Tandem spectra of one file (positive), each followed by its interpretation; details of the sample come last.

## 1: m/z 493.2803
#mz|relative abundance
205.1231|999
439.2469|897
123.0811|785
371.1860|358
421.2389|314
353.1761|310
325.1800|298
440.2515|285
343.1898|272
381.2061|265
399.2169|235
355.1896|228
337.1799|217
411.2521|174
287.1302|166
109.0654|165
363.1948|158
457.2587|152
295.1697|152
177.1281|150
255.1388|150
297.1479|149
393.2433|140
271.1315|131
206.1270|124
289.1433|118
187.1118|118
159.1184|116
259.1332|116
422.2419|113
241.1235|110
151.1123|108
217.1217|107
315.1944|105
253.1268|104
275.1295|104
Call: Precursor loses 2 H2O to 457.2587. Small ions: 159.1184 C12H15+, 123.0811 C8H11O+, 109.0654 C7H9O+. No confident formula. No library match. RT 6.6 min.

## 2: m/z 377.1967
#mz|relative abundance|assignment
293.1385|999|C16H21O5+ (loss of C5H8O)
221.0816|943|C12H13O4+
239.0925|639|C12H15O5+
275.1285|498|C16H19O4+
311.1497|415|C16H23O6+ (loss of C5H6)
167.0351|337|C8H7O4+
281.1396|273|C15H21O5+ (loss of C6H8O)
211.0609|231|C10H11O5+
251.0915|215|C13H15O5+
209.0813|202|C11H13O4+
219.0656|188|C12H11O4+
179.0720|180|C10H11O3+
233.1176|176|C14H17O3+
203.0703|174|C12H11O3+
149.0602|172|C9H9O2+
257.1172|167|C16H17O3+
191.0714|150|C11H11O3+
179.0344|146|C9H7O4+
107.0498|136|C7H7O+
263.1289|133|C15H19O4+
201.0554|126|C12H9O3+
137.0591|125|
287.1267|120|
175.0760|115|C11H11O2+
294.1416|114|
215.1068|113|C14H15O2+
265.1418|110|
205.0860|108|C12H13O3+
197.0844|107|
247.1346|104|C15H19O3+
207.0666|103|C11H11O4+
231.0656|96|C13H11O4+
97.0659|95|C6H9O+
233.0822|91|C13H13O4+
85.0661|89|C5H9O+
291.1237|88|C16H19O5+ (loss of C5H10O)
Call: Likely formula C21H28O6 ([M+H]+, ion C21H29O6+). Estimated probability 0.83. RT 6.2 min.

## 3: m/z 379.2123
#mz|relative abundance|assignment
289.1437|999|C17H21O4+ (loss of C4H10O2)
307.1547|618|C17H23O5+ (loss of C4H8O)
271.1341|614|
235.0966|500|C13H15O4+
361.2014|455|C21H29O5+ (loss of H2O)
205.0498|343|C11H9O4+
217.0871|310|C13H13O3+
290.1476|173|
261.1127|173|C15H17O4+
343.1901|172|
221.0809|150|C12H13O4+
247.0981|150|C14H15O4+
229.0866|147|
137.0596|144|C8H9O2+
272.1374|115|
275.1286|110|C16H19O4+
223.0980|102|C12H15O4+
379.2123|98|C21H31O6+ (precursor)
308.1568|94|
209.0820|90|C11H13O4+
325.1789|88|
259.1352|88|C16H19O3+
205.0882|88|
293.1400|86|C16H21O5+ (loss of C5H10O)
229.1222|82|C15H17O2+
211.0623|81|
362.2019|77|
201.0910|72|C13H13O2+
261.1501|70|C16H21O3+
243.1386|69|C16H19O2+
303.1607|67|C18H23O4+ (loss of C3H8O2)
301.1426|67|
179.0706|66|C10H11O3+
189.1306|66|
311.1506|66|C16H23O6+ (loss of C5H8)
236.1013|65|
Call: Likely formula C21H30O6 ([M+H]+, ion C21H31O6+). Estimated probability 0.83. RT 6.3 min.

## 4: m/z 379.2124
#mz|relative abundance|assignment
239.0921|999|C12H15O5+
311.1498|804|C16H23O6+ (loss of C5H8)
221.0818|790|C12H13O4+
167.0345|329|C8H7O4+
293.1391|190|C16H21O5+ (loss of C5H10O)
287.1283|185|
305.1390|175|C17H21O5+ (loss of C4H10O)
179.0712|135|C10H11O3+
312.1539|132|
209.0815|127|C11H13O4+
179.0347|125|C9H7O4+
240.0957|122|
275.1283|104|C16H19O4+
222.0849|103|
203.0706|103|C12H11O3+
259.1335|73|C16H19O3+
175.0759|61|C11H11O2+
193.0867|59|C11H13O3+
191.0704|57|C11H11O3+
251.0925|56|C13H15O5+
289.1442|50|C17H21O4+ (loss of C4H10O2)
155.0348|48|C7H7O4+
223.0955|41|
235.0973|41|C13H15O4+
183.0296|40|
233.0816|37|
205.0861|36|
273.1140|34|
237.0772|34|
288.1323|33|
269.1184|32|
255.0957|32|
219.0665|32|
277.1433|32|
151.0755|32|
168.0379|31|
Call: Likely formula C21H30O6 ([M+H]+, ion C21H31O6+). A better scan would help confirm this. Estimated probability 0.77. RT 6.5 min.

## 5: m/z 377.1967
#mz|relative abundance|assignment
293.1398|999|C16H21O5+ (loss of C5H8O)
275.1281|889|C16H19O4+
281.1395|865|C15H21O5+ (loss of C6H8O)
209.0816|728|C11H13O4+
311.1504|605|C16H23O6+ (loss of C5H6)
221.0818|587|C12H13O4+
167.0340|577|C8H7O4+
219.0663|452|C12H11O4+
239.0941|416|
201.0560|399|C12H9O3+
263.1283|360|C15H19O4+
191.0701|356|
257.1162|348|
149.0602|342|C9H9O2+
231.0664|267|C13H11O4+
151.1129|248|C10H15O+
109.0657|229|C7H9O+
211.0624|229|
215.1048|213|
259.1333|212|C16H19O3+
175.0760|211|C11H11O2+
150.1053|204|C10H14O+•
207.0664|198|C11H11O4+
137.0601|197|C8H9O2+
179.0712|196|C10H11O3+
249.0769|191|C13H13O5+
291.1219|189|
287.1284|188|C17H19O4+ (loss of C4H10O2)
163.0754|186|C10H11O2+
189.0543|177|
217.0864|172|C13H13O3+
173.0605|167|C11H9O2+
245.1158|167|
233.1183|165|C14H17O3+
241.1233|162|C16H17O2+
187.1122|152|C13H15O+
Call: Likely formula C21H28O6 ([M+H]+, ion C21H29O6+). Estimated probability 0.80. RT 6.2 min.

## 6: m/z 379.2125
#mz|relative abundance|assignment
239.0921|999|C12H15O5+
311.1496|622|C16H23O6+ (loss of C5H8)
221.0818|621|C12H13O4+
167.0348|335|C8H7O4+
293.1390|187|C16H21O5+ (loss of C5H10O)
240.0954|127|
312.1530|96|
179.0349|91|C9H7O4+
275.1289|85|C16H19O4+
222.0850|77|
179.0711|67|C10H11O3+
203.0709|58|C12H11O3+
223.0962|57|
155.0346|49|C7H7O4+
251.0922|46|C13H15O5+
175.0766|34|
294.1423|32|
183.0298|31|
209.0820|30|
Call: Likely formula C21H30O6 ([M+H]+, ion C21H31O6+). A better scan would help confirm this. Estimated probability 0.78. RT 6.5 min.

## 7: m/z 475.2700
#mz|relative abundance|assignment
205.1231|999|C13H17O2+
457.2596|331|C27H37O6+ (loss of H2O)
353.1759|280|
439.2498|183|C27H35O5+ (loss of 2 H2O)
206.1271|181|
325.1808|178|C21H25O3+
159.1175|153|C12H15+
177.1287|132|C12H17O+
187.1127|117|C13H15O+
458.2628|101|
354.1796|85|
355.1910|74|C22H27O4+
371.1872|70|C22H27O5+
393.2430|61|C26H33O3+ (loss of CH6O4)
135.0812|60|C9H11O+
421.2373|59|C27H33O4+ (loss of 3 H2O)
411.2526|59|
440.2521|59|
337.1804|57|
259.1344|57|C16H19O3+
261.1151|56|
217.1222|51|
299.1296|50|C18H19O4+
343.1915|50|C21H27O4+
178.1350|49|
335.1624|47|
326.1829|47|
121.0651|45|C8H9O+
241.1243|43|C16H17O2+
149.0607|42|C9H9O2+
83.0506|41|
327.1956|40|
339.1947|39|
163.1124|35|
267.1392|35|
327.1611|34|
Call: Best ion formula, uncertain: C27H39O7+. Estimated probability 0.89. RT 6.2 min.

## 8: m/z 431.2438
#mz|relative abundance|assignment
279.1239|999|C15H19O5+
221.0816|721|C12H13O4+
291.1224|691|
261.1128|503|C15H17O4+
239.0920|501|C12H15O5+
297.1351|358|C15H21O6+
219.0666|293|C12H11O4+
273.1120|260|
217.0867|240|C13H13O3+
225.0772|234|C11H13O5+
243.1029|192|C15H15O3+
167.0349|191|C8H7O4+
119.0869|183|C9H11+
215.1075|162|C14H15O2+
257.1171|158|
207.0657|157|C11H11O4+
235.0970|156|C13H15O4+
251.1275|141|
233.1167|140|
289.1413|136|
309.1338|130|C16H21O6+
275.1290|128|C16H19O4+
280.1267|125|
191.0369|123|
259.1345|118|C16H19O3+
329.1769|108|C20H25O4+
277.1434|108|C16H21O4+
237.0758|101|C12H13O5+
175.0778|100|
135.0812|98|C9H11O+
229.1214|98|
247.0942|97|
205.0872|93|C12H13O3+
345.1676|93|
133.0654|90|C9H9O+
231.1021|87|C14H15O3+
Call: Best ion formula, uncertain: C25H35O6+. Estimated probability 0.83. RT 6.3 min.

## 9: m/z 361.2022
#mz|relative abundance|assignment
203.0726|999|
259.1339|941|C16H19O3+
275.1289|874|C16H19O4+ (loss of C5H10O)
293.1376|658|
217.1228|627|C14H17O2+
149.0610|558|C9H9O2+
191.0716|466|C11H11O3+
221.0849|450|
175.0757|443|C11H11O2+
189.1285|373|C13H17O+
289.1447|363|C17H21O4+ (loss of C4H8O)
161.0603|357|C10H9O2+
287.1286|328|C17H19O4+ (loss of C4H10O)
179.0688|326|
257.1173|321|C16H17O3+
343.1919|270|C21H27O4+ (loss of H2O)
237.0750|268|
147.0789|261|
135.0825|249|
235.1338|230|C14H19O3+
231.1360|225|
325.1811|213|C21H25O3+ (loss of 2 H2O)
277.1442|212|C16H21O4+ (loss of C5H8O)
251.0956|211|
241.1223|204|C16H17O2+
271.1347|200|C17H19O3+ (loss of C4H10O2)
219.0648|195|
199.1092|190|
205.0838|181|
187.0774|178|
233.0833|160|
133.0660|159|C9H9O+
218.1230|158|
163.0759|152|C10H11O2+
175.1121|151|C12H15O+
260.1396|151|
Call: Likely formula C21H28O5 ([M+H]+, ion C21H29O5+). Estimated probability 0.81. RT 6.4 min.

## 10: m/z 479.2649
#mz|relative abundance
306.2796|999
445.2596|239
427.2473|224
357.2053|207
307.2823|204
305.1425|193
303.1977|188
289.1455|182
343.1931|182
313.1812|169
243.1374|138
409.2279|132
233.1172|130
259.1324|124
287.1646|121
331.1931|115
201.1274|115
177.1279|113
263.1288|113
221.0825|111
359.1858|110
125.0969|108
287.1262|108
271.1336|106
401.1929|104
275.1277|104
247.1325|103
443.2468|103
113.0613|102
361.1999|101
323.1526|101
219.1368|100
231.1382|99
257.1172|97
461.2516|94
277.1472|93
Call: Composition C26H39O8+; not identified further. A better scan would help confirm this. RT 6.5 min.

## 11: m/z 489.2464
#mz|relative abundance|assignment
383.1853|999|
489.2482|880|C25H38NaO8+ (precursor)
405.1915|551|
487.2299|403|
453.2239|332|
315.1251|290|
337.1818|271|C22H25O3+
471.2385|266|C25H36NaO7+ (loss of H2O)
355.1889|266|C20H28NaO4+
299.1290|265|
287.1255|242|C15H20NaO4+
455.2390|242|
293.1374|235|C14H22NaO5+
259.1325|232|C14H20NaO3+
257.1173|212|
275.1258|212|C14H20NaO4+
395.2199|208|C23H32NaO4+ (loss of C2H6O4)
343.1905|208|C19H28NaO4+
457.2612|196|
271.1320|194|C15H20NaO3+
281.1206|194|
179.0367|190|
239.1086|186|C16H15O2+
259.0914|184|
341.1768|184|
205.1246|180|
473.2507|179|
365.1786|174|
339.1951|172|C20H28NaO3+
295.0839|170|C14H15O7+
305.1379|165|C15H22NaO5+
325.1807|165|C19H26NaO3+
317.1394|162|C18H21O5+
229.1238|157|C15H17O2+
355.1391|156|
401.1987|155|C23H29O6+ (loss of C2H9NaO2)
Call: Best ion formula, uncertain: C25H38NaO8+. Estimated probability 0.60. RT 6.3 min.

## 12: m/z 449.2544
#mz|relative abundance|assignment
449.2542|999|C25H37O7+ (precursor)
431.2446|471|C25H35O6+ (loss of H2O)
290.1161|436|C16H18O5+•
275.1276|380|
291.1232|380|C16H19O5+
345.1706|370|C20H25O5+
273.1136|370|C16H17O4+
233.1173|295|C14H17O3+
301.1804|288|C19H25O3+
113.0609|283|C6H9O2+
343.1920|280|C21H27O4+
413.2337|255|C25H33O5+ (loss of 2 H2O)
293.1385|250|C16H21O5+
195.0658|243|C10H11O4+
257.1183|240|C16H17O3+
361.2016|239|C21H29O5+ (loss of C4H8O2)
245.1169|220|
251.1289|219|C14H19O4+
327.1610|210|
177.0552|205|C10H9O3+
363.1824|202|C20H27O6+ (loss of C5H10O)
283.1708|195|C19H23O2+
217.1231|191|C14H17O2+
189.1275|188|C13H17O+
220.0727|185|
215.1077|179|C14H15O2+
362.1733|178|C20H26O6+•
231.1386|177|C15H19O2+
325.1815|172|
221.0812|162|C12H13O4+
231.1036|153|C14H15O3+
273.1476|149|
259.1336|147|C16H19O3+
375.1797|147|
429.2620|146|
229.1230|146|C15H17O2+
Call: Likely formula C25H36O7 ([M+H]+, ion C25H37O7+). Estimated probability 0.90. RT 6.4 min.

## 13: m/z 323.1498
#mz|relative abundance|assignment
167.0348|999|C8H7O4+
239.0920|447|C12H15O5+ (loss of C5H8O)
221.0819|429|C12H13O4+
179.0709|122|C10H11O3+
139.0403|113|C7H7O3+
179.0349|105|C9H7O4+
155.0350|95|C7H7O4+
203.0716|88|C12H11O3+
168.0385|76|
175.0743|63|
222.0844|57|
240.0939|52|
219.0985|33|
Call: Likely formula C17H22O6 ([M+H]+, ion C17H23O6+). Estimated probability 0.77. RT 6.6 min.

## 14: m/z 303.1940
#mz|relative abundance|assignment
303.1936|999|C17H28NaO3+ (precursor)
234.1233|187|
287.1287|60|
233.0823|53|
191.1054|34|C10H16NaO2+
191.0686|30|C9H12NaO3+
164.0832|21|C10H12O2+•
219.0652|19|
247.0593|19|
229.0866|17|
235.1279|16|
177.0560|14|
107.0869|13|C8H11+
249.0734|13|
175.0752|11|
181.0142|10|
143.0862|10|C11H11+
217.1208|10|C12H18NaO2+ (loss of C5H10O)
147.0837|9|
234.0728|9|
113.0628|9|
179.0365|9|
245.0784|9|
177.1290|9|C12H17O+
218.0602|8|
272.0972|8|
191.0344|8|
91.0570|8|
165.0187|8|
269.1205|8|
150.0623|7|
147.1200|7|
199.0766|7|
123.1186|7|
189.0894|7|
288.1303|6|
Call: Likely formula C17H28O3 ([M+Na]+, ion C17H28NaO3+). Estimated probability 0.79. RT 6.2 min.

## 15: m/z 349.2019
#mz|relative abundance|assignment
137.0607|999|C8H9O2+
209.0815|330|C11H13O4+
191.0712|212|C11H11O3+
263.1277|199|C15H19O4+ (loss of C5H10O)
281.1397|111|C15H21O5+ (loss of C5H8)
109.0657|92|C7H9O+
138.0638|74|
245.1181|63|C15H17O3+
153.0546|56|C8H9O3+
147.0818|55|C10H11O+
221.1178|55|C13H17O3+
113.0611|50|C6H9O2+
217.1233|47|C14H17O2+
264.1324|37|
175.0760|36|
179.0714|36|
95.0510|35|
163.0758|34|
201.1292|32|
193.0860|32|
135.0445|30|
Call: Likely formula C20H28O5 ([M+H]+, ion C20H29O5+). Estimated probability 0.84. RT 6.3 min.
Ranked candidates for C20H28O5 [M+H]+: Isocohumulone, CC(C)=CCC(=O)C1(O)C(O)=C(C(=O)C(C)C)C(=O)C1CC=C(C)C, p=0.18; something else, p=0.82

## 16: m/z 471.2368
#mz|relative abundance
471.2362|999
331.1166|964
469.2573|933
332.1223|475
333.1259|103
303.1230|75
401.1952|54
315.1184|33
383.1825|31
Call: Composition C25H36NaO7+; not identified further. This ion alone may not settle the call. RT 6.4 min.

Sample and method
Source given for the study: food fermentation metagenome
MS platform: maXis
Preparation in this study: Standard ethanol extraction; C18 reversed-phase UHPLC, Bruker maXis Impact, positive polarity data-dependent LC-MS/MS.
Sample: method: maXis Impact, C18 RP-UHPLC, positive mode LC-MS/MS; material: Grain_mixtures_zoo_foods_other_plant; food description: Styrian Golding hops pellet; dose: 10 uL injection; extract: ethanol
Dataset: GFOP - Food - Plate4 fermented
